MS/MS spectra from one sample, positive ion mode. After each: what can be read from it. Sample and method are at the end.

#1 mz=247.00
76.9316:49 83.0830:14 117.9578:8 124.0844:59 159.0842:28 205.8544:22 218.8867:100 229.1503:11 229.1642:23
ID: Reads as inorganic or metal-containing ion. A better scan would help confirm this. Confidence 0.78. tR 1106 s.

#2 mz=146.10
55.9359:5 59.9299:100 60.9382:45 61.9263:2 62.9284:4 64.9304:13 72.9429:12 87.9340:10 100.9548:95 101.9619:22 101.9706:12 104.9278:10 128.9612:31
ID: Reads as inorganic or metal-containing ion. Confidence 0.80. tR 1104 s.

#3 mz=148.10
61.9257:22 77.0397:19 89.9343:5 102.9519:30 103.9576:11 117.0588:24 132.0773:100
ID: Reads as inorganic or metal-containing ion. A better scan would help confirm this. Confidence 0.78. tR 1104 s.

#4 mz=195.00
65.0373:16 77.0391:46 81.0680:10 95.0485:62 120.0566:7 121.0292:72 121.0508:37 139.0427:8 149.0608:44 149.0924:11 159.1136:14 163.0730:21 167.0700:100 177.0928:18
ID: Not annotated. tR 1105 s.

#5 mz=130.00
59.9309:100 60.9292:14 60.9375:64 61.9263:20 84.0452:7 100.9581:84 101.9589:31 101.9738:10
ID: Reads as inorganic or metal-containing ion. Confidence 0.80. tR 1105 s.

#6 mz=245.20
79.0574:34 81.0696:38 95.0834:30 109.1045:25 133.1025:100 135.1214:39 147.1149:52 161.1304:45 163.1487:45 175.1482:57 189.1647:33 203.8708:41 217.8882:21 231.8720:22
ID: Reads as inorganic or metal-containing ion. A better scan would help confirm this. Confidence 0.78. tR 1106 s.

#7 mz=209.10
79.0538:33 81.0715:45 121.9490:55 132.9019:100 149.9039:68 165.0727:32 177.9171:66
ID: Reads as inorganic or metal-containing ion. A better scan would help confirm this. Confidence 0.78. tR 1105 s.

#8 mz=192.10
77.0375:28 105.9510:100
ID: Reads as inorganic or metal-containing ion. A better scan would help confirm this. Confidence 0.78. tR 1104 s.

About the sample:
Species: Mus musculus
Instrument: ABI Sciex 5600 TripleTOF
Study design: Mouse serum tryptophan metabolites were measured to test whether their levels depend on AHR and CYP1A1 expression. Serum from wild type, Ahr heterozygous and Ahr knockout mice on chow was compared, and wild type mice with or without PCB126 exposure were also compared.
Run details: genotype: Ahr knockout (Ahr-/-); material: serum; treatment: none (chow diet); chromatography: Reversed phase; ACQUITY UPLC BEH C18 (100 x 2.1mm,1.7um)
Title: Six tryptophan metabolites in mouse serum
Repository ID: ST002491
